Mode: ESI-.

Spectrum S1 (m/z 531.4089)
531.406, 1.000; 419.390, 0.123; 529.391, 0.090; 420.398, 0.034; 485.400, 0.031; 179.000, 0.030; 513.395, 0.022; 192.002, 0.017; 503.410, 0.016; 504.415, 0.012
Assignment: Mass differences fit H2O to 513.395. Ion formula probably C33H55O5-. This scan alone may not settle the call. Estimated probability 0.75. Observed at 6.3 min. CE 20.

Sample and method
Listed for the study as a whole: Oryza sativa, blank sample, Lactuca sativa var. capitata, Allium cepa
Acquired on: Waters Xevo G2 Q-Tof
This injection: tissue: leaf, stem; organism: Glehnia littoralis
Project: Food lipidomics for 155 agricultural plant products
